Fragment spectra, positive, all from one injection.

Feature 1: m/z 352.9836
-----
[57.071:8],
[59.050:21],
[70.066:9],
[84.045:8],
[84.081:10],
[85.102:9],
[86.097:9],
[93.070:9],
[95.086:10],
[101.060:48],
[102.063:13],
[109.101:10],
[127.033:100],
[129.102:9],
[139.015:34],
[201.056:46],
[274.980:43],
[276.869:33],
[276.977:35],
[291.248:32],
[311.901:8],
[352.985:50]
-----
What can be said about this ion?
Small ions: 109.101 C8H13+, 101.060 C5H9O2+, 95.086 C7H11+, 93.070 C7H9+, 86.097 C5H12N+, 85.102 C6H13+, 84.081 C5H10N+, 84.045 C4H6NO+, 70.066 C4H8N+. It comes off at 344 s.

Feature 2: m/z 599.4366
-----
[57.034:9] = C3H5O+,
[59.050:100] = C3H7O+,
[101.060:22] = C5H9O2+,
[117.091:21] = C6H13O2+
-----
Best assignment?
[M+H]+ of C30H62O11; a weak lead is CC(O)COC(C)COC(C)COC(C)COC(C)COCC(C)OCC(C)OCC(C)OCC(C)OCC(C)O or something close to it. Class: Organooxygen compounds. It comes off at 345 s.
Ranked candidates for C30H62O11 [M+H]+: PPG (10), CC(O)COC(C)COC(C)COC(C)COC(C)COC(C)COC(C)COC(C)COC(C)COC(C)CO, p=0.30 | CC(O)COC(C)COC(C)COC(C)COC(C)COCC(C)OCC(C)OCC(C)OCC(C)OCC(C)O, p=0.13 | not listed, p=0.57

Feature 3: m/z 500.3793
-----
[57.034:7] = C3H5O+,
[59.050:100] = C3H7O+,
[117.091:34] = C6H13O2+,
[175.133:8] = C9H19O3+,
[276.951:6]
-----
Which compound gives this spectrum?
[M+NH4]+ of C24H50O9, probably PPG (8), CC(O)COC(C)COC(C)COC(C)COC(C)COC(C)COC(C)COC(C)CO. It comes off at 346 s.
Ranked candidates for C24H50O9 [M+NH4]+: PPG (8), CC(O)COC(C)COC(C)COC(C)COC(C)COC(C)COC(C)COC(C)CO, p=0.71 | CC(O)COC(C)COC(C)COC(C)COCC(C)OCC(C)OCC(C)OCC(C)O, p=0.06 | not listed, p=0.23

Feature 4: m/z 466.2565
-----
[59.050:14] = C3H7O+,
[62.061:6] = C2H8NO+,
[67.056:33],
[81.070:8] = C6H9+,
[85.065:5] = C5H9O+,
[101.060:100] = C5H9O2+,
[113.097:18] = C7H13O+,
[135.117:4] = C10H15+,
[139.111:4] = C9H15O+,
[141.128:7] = C9H17O+,
[155.107:25] = C9H15O2+,
[201.055:8] = C12H9O3+,
[205.195:7] = C15H25+,
[223.206:35] = C15H27O+,
[251.201:34] = C16H27O2+,
[264.994:7],
[265.136:5],
[268.944:5],
[325.237:60] = C19H33O4+,
[326.243:8],
[344.055:4]
-----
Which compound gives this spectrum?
Best ion formula, uncertain: C21H41NO8P+. Class: Glycerophospholipids. It comes off at 346 s.

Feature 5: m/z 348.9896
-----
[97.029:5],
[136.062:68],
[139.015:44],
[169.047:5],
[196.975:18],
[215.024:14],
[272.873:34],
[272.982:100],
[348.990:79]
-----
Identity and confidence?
Tentatively Tris(1-chloro-2-propyl)phosphate, CC(CCl)OP(=O)(OC(C)CCl)OC(C)CCl (C9H18Cl3O4P, [M+Na]+). It comes off at 347 s.

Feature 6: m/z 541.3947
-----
[57.034:9] = C3H5O+,
[59.050:100] = C3H7O+,
[101.060:21] = C5H9O2+,
[117.091:19] = C6H13O2+
-----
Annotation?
[M+H]+ of C27H56O10, probably PPG (9), CC(O)COC(C)COC(C)COC(C)COC(C)COC(C)COC(C)COC(C)COC(C)CO. It comes off at 347 s.
Ranked candidates for C27H56O10 [M+H]+: PPG (9), CC(O)COC(C)COC(C)COC(C)COC(C)COC(C)COC(C)COC(C)COC(C)CO, p=0.71 | not listed, p=0.29

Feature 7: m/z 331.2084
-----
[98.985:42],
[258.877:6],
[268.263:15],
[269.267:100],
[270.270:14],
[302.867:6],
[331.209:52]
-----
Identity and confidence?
Ion formula C15H32NaO6+; adduct and structure open. This ion alone may not settle the call. Much of the strong signal is not assigned to this ion. It comes off at 347 s.

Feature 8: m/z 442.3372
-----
[57.034:8] = C3H5O+,
[59.050:100] = C3H7O+,
[117.091:37] = C6H13O2+,
[139.015:7],
[175.134:7] = C9H19O3+
-----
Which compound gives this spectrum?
[M+NH4]+ of C21H44O8, probably PPG (7), CC(O)COC(C)COC(C)COC(C)COC(C)COC(C)COC(C)CO. Class: Organooxygen compounds. It comes off at 347 s.
Ranked candidates for C21H44O8 [M+NH4]+: PPG (7), CC(O)COC(C)COC(C)COC(C)COC(C)COC(C)COC(C)CO, p=0.84 | CC(O)COCC(C)OCC(C)OCC(C)OCC(C)OCC(C)OCC(C)O, p=0.03 | not listed, p=0.13

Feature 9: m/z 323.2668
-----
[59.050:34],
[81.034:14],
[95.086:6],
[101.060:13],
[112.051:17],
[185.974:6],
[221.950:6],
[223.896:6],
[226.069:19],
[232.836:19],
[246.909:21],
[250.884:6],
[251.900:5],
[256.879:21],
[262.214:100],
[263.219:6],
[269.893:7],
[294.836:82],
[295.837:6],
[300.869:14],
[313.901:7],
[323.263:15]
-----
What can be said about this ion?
Best ion formula, uncertain: C17H36N2NaO2+. It comes off at 347 s.

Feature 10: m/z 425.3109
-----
[57.034:8] = C3H5O+,
[59.050:100] = C3H7O+,
[101.060:13] = C5H9O2+,
[117.091:19] = C6H13O2+,
[266.248:5]
-----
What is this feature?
[M+H]+ of C21H44O8, probably PPG (7), CC(O)COC(C)COC(C)COC(C)COC(C)COC(C)COC(C)CO. Class: Organooxygen compounds. It comes off at 348 s.
Ranked candidates for C21H44O8 [M+H]+: PPG (7), CC(O)COC(C)COC(C)COC(C)COC(C)COC(C)COC(C)CO, p=0.72 | not listed, p=0.28

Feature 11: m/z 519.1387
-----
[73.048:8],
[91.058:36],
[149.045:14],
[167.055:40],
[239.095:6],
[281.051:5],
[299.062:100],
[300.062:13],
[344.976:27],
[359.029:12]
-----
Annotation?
Reads as siloxane background ion. It comes off at 348 s.

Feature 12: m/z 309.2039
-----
[57.034:7] = C3H5O+,
[59.050:100] = C3H7O+,
[109.101:5] = C8H13+,
[113.096:4] = C7H13O+,
[117.091:14] = C6H13O2+,
[133.101:5] = C10H13+,
[163.075:4],
[294.835:5],
[309.204:30] = precursor
-----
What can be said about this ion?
[M+Na]+ of C16H30O4; a weak lead is 2,2,4-Trimethyl-1,3-pentadienol diisobutyrate, CC(C)C(=O)OCC(C)(C)C(OC(=O)C(C)C)C(C)C or something close to it. It comes off at 348 s.
Ranked candidates for C16H30O4 [M+Na]+: 2,2,4-Trimethyl-1,3-pentadienol diisobutyrate, CC(C)C(=O)OCC(C)(C)C(OC(=O)C(C)C)C(C)C, p=0.29 | not listed, p=0.71

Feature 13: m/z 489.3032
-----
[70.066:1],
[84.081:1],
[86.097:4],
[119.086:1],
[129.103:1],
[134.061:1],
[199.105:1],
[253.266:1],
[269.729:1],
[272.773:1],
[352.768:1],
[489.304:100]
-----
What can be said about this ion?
Small ions: 129.103 C6H13N2O+, 119.086 C9H11+, 86.097 C5H12N+, 84.081 C5H10N+, 70.066 C4H8N+. Often a marker: 86.097 (leucine or isoleucine immonium), 84.081 (lysine or pipecolate immonium), 70.066 (proline immonium); isomers are possible. It comes off at 349 s.

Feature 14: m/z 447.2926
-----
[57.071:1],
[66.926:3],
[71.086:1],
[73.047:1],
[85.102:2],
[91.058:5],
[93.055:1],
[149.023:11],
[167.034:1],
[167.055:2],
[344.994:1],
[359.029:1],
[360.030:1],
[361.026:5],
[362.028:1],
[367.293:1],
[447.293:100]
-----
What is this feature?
Ion formula C21H44NaO8+; adduct and structure open. This ion alone may not settle the call. It comes off at 349 s.

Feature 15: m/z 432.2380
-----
[67.077:12],
[69.034:6] = C4H5O+,
[98.985:34],
[119.086:100] = C9H11+,
[127.033:25],
[135.080:37] = C9H11O+,
[156.059:8],
[168.077:12],
[200.049:32],
[201.056:10],
[202.065:6] = C15H8N+,
[233.029:9]
-----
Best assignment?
Best ion formula, uncertain: C24H34NO6+. It comes off at 349 s.

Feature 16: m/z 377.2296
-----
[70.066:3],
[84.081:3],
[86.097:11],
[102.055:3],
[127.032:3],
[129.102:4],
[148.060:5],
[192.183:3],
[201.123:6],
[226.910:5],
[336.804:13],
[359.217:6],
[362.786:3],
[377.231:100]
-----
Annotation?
Small ions: 129.102 C6H13N2O+, 102.055 C4H8NO2+, 86.097 C5H12N+, 84.081 C5H10N+. Often a marker: 86.097 (leucine or isoleucine immonium), 84.081 (lysine or pipecolate immonium); isomers are possible. It comes off at 349 s.

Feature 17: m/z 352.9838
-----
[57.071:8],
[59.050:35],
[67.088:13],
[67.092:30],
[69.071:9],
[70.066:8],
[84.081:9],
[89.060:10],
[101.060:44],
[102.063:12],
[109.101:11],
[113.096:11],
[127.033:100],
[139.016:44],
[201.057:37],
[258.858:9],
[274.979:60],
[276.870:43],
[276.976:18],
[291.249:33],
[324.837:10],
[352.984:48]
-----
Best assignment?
Small ions: 113.096 C7H13O+, 109.101 C8H13+, 101.060 C5H9O2+, 89.060 C4H9O2+, 84.081 C5H10N+, 70.066 C4H8N+, 69.071 C5H9+, 59.050 C3H7O+, 57.071 C4H9+. It comes off at 350 s.

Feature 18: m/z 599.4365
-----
[57.034:5] = C3H5O+,
[59.050:100] = C3H7O+,
[101.060:25] = C5H9O2+,
[115.075:5] = C6H11O2+,
[117.091:16] = C6H13O2+
-----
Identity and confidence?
[M+H]+ of C30H62O11; a weak lead is CC(O)COC(C)COC(C)COC(C)COC(C)COCC(C)OCC(C)OCC(C)OCC(C)OCC(C)O or something close to it. Class: Organooxygen compounds. It comes off at 351 s.
Ranked candidates for C30H62O11 [M+H]+: PPG (10), CC(O)COC(C)COC(C)COC(C)COC(C)COC(C)COC(C)COC(C)COC(C)COC(C)CO, p=0.30 | CC(O)COC(C)COC(C)COC(C)COC(C)COCC(C)OCC(C)OCC(C)OCC(C)OCC(C)O, p=0.13 | not listed, p=0.57

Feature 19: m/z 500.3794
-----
[57.034:8] = C3H5O+,
[59.050:100] = C3H7O+,
[66.974:11],
[117.091:31] = C6H13O2+,
[175.133:9] = C9H19O3+,
[276.950:7]
-----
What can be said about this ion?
[M+NH4]+ of C24H50O9, probably PPG (8), CC(O)COC(C)COC(C)COC(C)COC(C)COC(C)COC(C)COC(C)CO. Class: Organooxygen compounds. It comes off at 351 s.
Ranked candidates for C24H50O9 [M+NH4]+: PPG (8), CC(O)COC(C)COC(C)COC(C)COC(C)COC(C)COC(C)COC(C)CO, p=0.70 | CC(O)COC(C)COC(C)COC(C)COCC(C)OCC(C)OCC(C)OCC(C)O, p=0.06 | not listed, p=0.24

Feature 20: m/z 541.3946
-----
[57.034:8] = C3H5O+,
[59.050:100] = C3H7O+,
[101.060:22] = C5H9O2+,
[117.091:19] = C6H13O2+
-----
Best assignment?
[M+H]+ of C27H56O10, probably PPG (9), CC(O)COC(C)COC(C)COC(C)COC(C)COC(C)COC(C)COC(C)COC(C)CO. Class: Organooxygen compounds. It comes off at 353 s.
Ranked candidates for C27H56O10 [M+H]+: PPG (9), CC(O)COC(C)COC(C)COC(C)COC(C)COC(C)COC(C)COC(C)COC(C)CO, p=0.71 | not listed, p=0.29

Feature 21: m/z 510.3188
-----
[67.025:15],
[86.097:8] = C5H12N+,
[104.107:64] = C5H14NO+,
[184.073:100] = C5H15NO4P+,
[492.308:10] = C24H47NO7P+ (loss of H2O)
-----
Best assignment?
A weak lead: LPC 16:1;O, C24H48NO8P, [M+H]+. It comes off at 353 s.

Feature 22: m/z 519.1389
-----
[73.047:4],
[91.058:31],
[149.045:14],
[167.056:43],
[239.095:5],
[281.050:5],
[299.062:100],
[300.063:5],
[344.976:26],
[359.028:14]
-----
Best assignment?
Reads as siloxane background ion. It comes off at 353 s.

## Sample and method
Sample origin: Bathymodiolus azoricus
MS platform: Q Exactive
Preparation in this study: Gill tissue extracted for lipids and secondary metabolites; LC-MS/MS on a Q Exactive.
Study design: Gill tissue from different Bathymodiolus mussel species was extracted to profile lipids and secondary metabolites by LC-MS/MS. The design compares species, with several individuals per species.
Material: gill tissue
Data set: Bathymodiolus comp
